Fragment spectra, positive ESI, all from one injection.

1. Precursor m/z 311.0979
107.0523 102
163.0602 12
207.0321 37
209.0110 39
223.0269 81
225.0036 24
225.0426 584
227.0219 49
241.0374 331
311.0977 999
Likely siloxane background ion. tR 21.5 min.

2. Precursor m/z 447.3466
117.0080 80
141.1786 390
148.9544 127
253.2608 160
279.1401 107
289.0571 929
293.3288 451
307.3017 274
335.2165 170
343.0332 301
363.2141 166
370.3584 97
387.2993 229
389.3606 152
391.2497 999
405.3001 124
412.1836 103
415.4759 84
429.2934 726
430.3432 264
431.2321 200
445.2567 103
Tentative composition C28H47O4+. A better scan would help confirm this. Much of the strong signal is not assigned to this ion. tR 20.5 min.

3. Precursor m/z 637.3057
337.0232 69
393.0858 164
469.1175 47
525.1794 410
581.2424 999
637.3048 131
Losses from the precursor: C4H8 to 581.2424. Ranked ion formulas (unconfirmed): C27H50NaO15+ (score 0.40, explains 100%). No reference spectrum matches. tR 22.0 min.

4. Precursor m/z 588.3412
152.0066 292 C3H3N3NaO3+
219.1742 234 C15H23O+ from *Cc1cc(C(C)(C)C)c(O)c(C(C)(C)C)c1
241.1559 88
370.1738 538 C18H25N3NaO4+
588.3408 999 C33H47N3NaO5+ (precursor)
Likely CC(C)(C)c1cc(Cn2c(=O)[nH]c(=O)n(Cc3cc(C(C)(C)C)c(O)c(C(C)(C)C)c3)c2=O)cc(C(C)(C)C)c1O (C33H47N3O5, [M+Na]+). tR 21.0 min.
Ranked candidates for C33H47N3O5 [M+Na]+: CC(C)(C)c1cc(Cn2c(=O)[nH]c(=O)n(Cc3cc(C(C)(C)C)c(O)c(C(C)(C)C)c3)c2=O)cc(C(C)(C)C)c1O 0.75; other 0.25

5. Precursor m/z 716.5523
97.1012 79 C7H13+
111.1168 45 C8H15+
117.0910 167 C6H13O2+
131.0701 44 C6H11O3+
133.0858 999 C6H13O3+
135.1017 23
177.1118 192 C8H17O4+
184.0730 76
191.1430 43 C13H19O+
364.2286 102
Tentatively CCCCCCCCCCCCCCOCCOCCOCCOCCOCCOCCOCCOCCOCCOCCOCCO or a related isomer (C36H74O12, [M+NH4]+). Likely class: Organooxygen compounds. tR 20.4 min.
Ranked candidates for C36H74O12 [M+NH4]+: CCCCCCCCCCCCCCOCCOCCOCCOCCOCCOCCOCCOCCOCCOCCOCCO 0.51; other 0.49

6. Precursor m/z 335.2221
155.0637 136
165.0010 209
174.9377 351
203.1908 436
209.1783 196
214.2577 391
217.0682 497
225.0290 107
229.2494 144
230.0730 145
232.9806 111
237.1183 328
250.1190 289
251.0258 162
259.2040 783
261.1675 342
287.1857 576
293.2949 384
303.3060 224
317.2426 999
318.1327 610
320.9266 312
Tentative composition C20H31O4+. A better scan would help confirm this. tR 20.9 min.

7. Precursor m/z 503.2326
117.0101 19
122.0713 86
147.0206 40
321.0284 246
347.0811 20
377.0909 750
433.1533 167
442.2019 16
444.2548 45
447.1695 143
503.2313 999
Losses from the precursor: C4H8 to 447.1695. Fragments with one fitting formula: 122.0713 C6H8N3+. No confident formula. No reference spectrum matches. tR 21.0 min.

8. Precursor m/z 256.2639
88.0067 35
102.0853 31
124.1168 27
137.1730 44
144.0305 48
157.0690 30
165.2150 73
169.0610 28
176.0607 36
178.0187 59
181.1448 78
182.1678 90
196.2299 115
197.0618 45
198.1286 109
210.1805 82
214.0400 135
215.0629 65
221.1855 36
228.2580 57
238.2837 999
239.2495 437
Tentative composition C16H34NO+. tR 20.9 min.

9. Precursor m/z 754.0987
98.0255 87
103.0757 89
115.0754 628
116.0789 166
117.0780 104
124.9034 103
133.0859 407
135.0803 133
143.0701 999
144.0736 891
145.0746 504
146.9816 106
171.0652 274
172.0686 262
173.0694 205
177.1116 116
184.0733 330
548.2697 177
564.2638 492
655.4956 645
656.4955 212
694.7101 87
Fragments with one fitting formula: 133.0859 C6H13O3+, 115.0754 C6H11O2+, 103.0757 C5H11O2+. Possible markers: 133.0859 (polyethylene glycol unit). No confident formula. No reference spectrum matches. tR 21.8 min.

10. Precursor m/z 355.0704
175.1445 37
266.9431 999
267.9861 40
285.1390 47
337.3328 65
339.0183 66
Likely siloxane background ion. A better scan would help confirm this. tR 20.3 min.

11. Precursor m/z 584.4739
219.0954 252
220.1101 195 C13H16O3+•
371.2034 360
523.3232 23
566.6135 62
567.4459 999 C30H63O9+ (loss of NH3)
568.1705 46
C30H66NO9+; most likely C30H62O9 as [M+NH4]+. No structure assigned. A better scan would help confirm this. tR 20.8 min.
Ranked candidates for C30H62O9 [M+NH4]+: CCCCCCCCCCCCCCOCCOCCOCCOCCOCCOCCOCCOCCO 0.36; other 0.64

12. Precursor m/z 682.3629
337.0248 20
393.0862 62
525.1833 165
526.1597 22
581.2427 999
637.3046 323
Losses from the precursor: C2H7N to 637.3046. Ranked ion formulas (unconfirmed): C31H56NO15+ (score 0.38, explains 90%). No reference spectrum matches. tR 21.3 min.

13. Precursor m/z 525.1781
141.0706 42 C11H9+
159.0812 22
169.0768 16
227.0478 41 C10H12O4P+
239.0478 244 C11H12O4P+
240.0512 26
283.1107 35
295.1110 29 C22H15O+
313.1214 15
337.0251 115 C11H15O8P2+
393.0885 44 C22H18O5P+
413.0570 96 C17H19O8P2+
414.0605 17
469.1200 679 C21H27O8P2+ (loss of C4H8)
470.1230 152
525.1821 999 C25H35O8P2+ (precursor)
C25H35O8P2+; most likely C25H34O8P2 as [M+H]+. No structure assigned. tR 21.4 min.
Ranked candidates for C25H34O8P2 [M+H]+: CC(C)(C)c1ccc(OP2(=O)OCC3(CO2)COP(=O)(Oc2ccc(C(C)(C)C)cc2)OC3)cc1 (in silico) 0.12; CC(C)(C)c1ccccc1OP1(=O)OCC2(CO1)COP(=O)(Oc1ccccc1C(C)(C)C)OC2 (in silico) 0.05; other 0.83

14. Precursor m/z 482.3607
104.1070 999 C5H14NO+
124.9997 34
184.0730 173 C5H15NO4P+
341.3052 57 C21H41O3+
482.3596 419 C24H53NO6P+ (precursor)
Likely the lipid LPC O-16:0 (C24H52NO6P, [M+H]+). tR 21.6 min.

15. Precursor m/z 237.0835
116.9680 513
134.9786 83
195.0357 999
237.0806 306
Reads as calcium adduct ion (CaC8H21O3S+). tR 20.5 min.

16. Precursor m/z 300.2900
95.0856 125 C7H11+
97.1014 29
109.1012 102 C8H13+
123.1170 55 C9H15+
137.1324 33
239.2366 86 C16H31O+ (loss of C2H7NO)
282.2788 329 C18H36NO+ (loss of H2O)
283.2629 956 C18H35O2+ (loss of NH3)
300.2896 999 C18H38NO2+ (precursor)
Tentatively Palmitoylethanolamide, CCCCCCCCCCCCCCCC(=O)NCCO or a related isomer (C18H37NO2, [M+H]+). Likely class: Organonitrogen compounds. tR 21.0 min.
Ranked candidates for C18H37NO2 [M+H]+: Palmitoylethanolamide, CCCCCCCCCCCCCCCC(=O)NCCO 0.67; 2-aminoethyl hexadecanoate, CCCCCCCCCCCCCCCC(=O)OCCN 0.04; other 0.29

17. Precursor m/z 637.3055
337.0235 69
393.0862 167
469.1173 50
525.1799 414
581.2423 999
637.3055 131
Losses from the precursor: C4H8 to 581.2423. Ranked ion formulas (unconfirmed): C27H50NaO15+ (score 0.40, explains 100%). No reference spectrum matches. tR 21.0 min.

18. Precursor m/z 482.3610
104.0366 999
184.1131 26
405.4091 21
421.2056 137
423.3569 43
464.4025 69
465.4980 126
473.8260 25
The ion is C24H53NO6P+. A better scan would help confirm this. Much of the strong signal is not assigned to this ion. tR 20.6 min.

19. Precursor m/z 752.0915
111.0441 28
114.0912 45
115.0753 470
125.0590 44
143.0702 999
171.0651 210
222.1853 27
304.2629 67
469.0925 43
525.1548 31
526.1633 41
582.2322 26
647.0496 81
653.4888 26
Fragments with one fitting formula: 143.0702 C7H11O3+, 115.0753 C6H11O2+. No confident formula. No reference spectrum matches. tR 21.4 min.

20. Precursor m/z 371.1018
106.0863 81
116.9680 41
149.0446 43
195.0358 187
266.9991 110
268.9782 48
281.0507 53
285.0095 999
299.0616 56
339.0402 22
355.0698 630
Likely siloxane background ion. tR 20.3 min.

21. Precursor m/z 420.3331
171.1379 212 C10H19O2+
266.2841 999 C18H36N+
Tentative composition C22H46NO6+. tR 20.4 min.

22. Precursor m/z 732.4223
135.0805 154 C9H11O+
149.0960 83 C10H13O+
163.1481 61 C12H19+
165.0908 83 C10H13O2+
181.1222 78 C11H17O2+
184.0731 183 C9H12O4+•
191.1427 999 C13H19O+
223.1325 224 C13H19O3+
486.2230 22
542.2847 26
620.2955 25
676.3582 36
732.4211 23 C42H58N3O8+ (precursor)
C42H58N3O8+; most likely C42H57N3O8 as [M+H]+. No structure assigned. tR 20.8 min.
Ranked candidates for C42H57N3O8 [M+H]+: Cc1cc(C(C)(C)C)c(O)c(C)c1Cn1c(=O)n(Cc2c(C)cc(C(C)(C)C)c(O)c2C)c(=O)n(Cc2c(C)c(O)c(C(C)(C)CO)c(O)c2C)c1=O (in silico) 0.16; other 0.84

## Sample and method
Species: Homo sapiens
Acquired on: LTQ Orbitrap Velos
Extract: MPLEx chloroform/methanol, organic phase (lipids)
Strain: Calu-3
Time: 12 h
Method: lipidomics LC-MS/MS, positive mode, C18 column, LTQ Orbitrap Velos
Material: cultured lung cells, lipid extract
Treatment: mock infection
Data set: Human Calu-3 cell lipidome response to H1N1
